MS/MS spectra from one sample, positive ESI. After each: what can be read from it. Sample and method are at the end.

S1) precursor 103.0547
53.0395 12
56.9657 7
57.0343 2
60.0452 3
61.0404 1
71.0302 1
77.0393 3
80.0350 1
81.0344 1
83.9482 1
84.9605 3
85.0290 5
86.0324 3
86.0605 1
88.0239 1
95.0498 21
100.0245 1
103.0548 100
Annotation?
Ion formula C8H7+; adduct and structure open. tR 0.6 min.

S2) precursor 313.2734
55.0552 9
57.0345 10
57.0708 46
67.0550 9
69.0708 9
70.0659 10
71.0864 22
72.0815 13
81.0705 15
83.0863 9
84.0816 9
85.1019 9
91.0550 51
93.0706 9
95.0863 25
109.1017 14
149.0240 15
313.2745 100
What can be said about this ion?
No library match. No confident formula. Small ions: 109.1017 C8H13+, 95.0863 C7H11+, 93.0706 C7H9+, 91.0550 C7H7+, 85.1019 C6H13+, 84.0816 C5H10N+, 83.0863 C6H11+, 81.0705 C6H9+, 72.0815 C4H10N+, 71.0864 C5H11+, 70.0659 C4H8N+, 69.0708 C5H9+, 67.0550 C5H7+, 57.0708 C4H9+, 57.0345 C3H5O+, 55.0552 C4H7+. tR 0.6 min.

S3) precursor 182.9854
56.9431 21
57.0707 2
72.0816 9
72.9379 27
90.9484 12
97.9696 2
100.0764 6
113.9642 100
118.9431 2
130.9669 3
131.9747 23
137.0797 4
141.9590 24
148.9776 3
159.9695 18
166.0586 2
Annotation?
Reads as inorganic or metal-containing ion. tR 0.6 min.

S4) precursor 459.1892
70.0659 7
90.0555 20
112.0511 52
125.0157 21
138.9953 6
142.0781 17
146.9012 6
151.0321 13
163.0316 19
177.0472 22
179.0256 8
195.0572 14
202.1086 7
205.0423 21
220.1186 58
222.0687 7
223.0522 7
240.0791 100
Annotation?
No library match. No confident formula. Small ions: 112.0511 C4H6N3O+, 90.0555 C3H8NO2+, 70.0659 C4H8N+. tR 0.6 min.

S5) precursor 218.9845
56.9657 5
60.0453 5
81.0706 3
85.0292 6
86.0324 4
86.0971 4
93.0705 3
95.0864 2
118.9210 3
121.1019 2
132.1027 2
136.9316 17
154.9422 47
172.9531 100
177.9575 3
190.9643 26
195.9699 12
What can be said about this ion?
Reads as inorganic or metal-containing ion. tR 0.6 min.

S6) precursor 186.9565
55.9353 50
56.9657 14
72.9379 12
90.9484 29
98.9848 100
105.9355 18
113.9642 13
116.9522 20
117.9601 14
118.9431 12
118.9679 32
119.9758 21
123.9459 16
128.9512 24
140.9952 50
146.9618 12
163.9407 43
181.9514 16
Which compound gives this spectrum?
Reads as inorganic or metal-containing ion. tR 0.6 min.

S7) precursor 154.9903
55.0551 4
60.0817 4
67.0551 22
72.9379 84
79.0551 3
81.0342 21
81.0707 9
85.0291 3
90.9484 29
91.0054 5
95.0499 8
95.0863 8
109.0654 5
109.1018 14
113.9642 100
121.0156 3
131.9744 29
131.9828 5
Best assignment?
Probably not a sample metabolite as such: iron adduct ion, FeC4H7N2O+. tR 0.6 min.

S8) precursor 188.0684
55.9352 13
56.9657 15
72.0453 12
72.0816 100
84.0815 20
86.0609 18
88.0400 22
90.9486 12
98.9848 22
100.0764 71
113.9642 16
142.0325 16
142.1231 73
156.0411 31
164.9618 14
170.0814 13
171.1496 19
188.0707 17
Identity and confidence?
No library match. No confident formula. Small ions: 100.0764 C5H10NO+, 88.0400 C3H6NO2+, 86.0609 C4H8NO+, 84.0815 C5H10N+, 72.0453 C3H6NO+. tR 0.6 min.

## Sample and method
Organism or sample type: Mus musculus
Instrument: Q Exactive Plus
Preparation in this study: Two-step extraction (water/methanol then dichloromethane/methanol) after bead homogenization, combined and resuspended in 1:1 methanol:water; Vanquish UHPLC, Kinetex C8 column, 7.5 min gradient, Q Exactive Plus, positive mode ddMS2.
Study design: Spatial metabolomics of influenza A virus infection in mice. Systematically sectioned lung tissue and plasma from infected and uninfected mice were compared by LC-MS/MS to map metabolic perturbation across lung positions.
Sample metadata: method: C8 reverse phase, positive polarity, ddMS2, Q Exactive Plus; material: lung tissue; health: influenza; treatment: influenza A virus infection; latitude and longitude as deposited: 35.19 N, 97.44 W; extract: methanol-water then dichloromethane-methanol
Data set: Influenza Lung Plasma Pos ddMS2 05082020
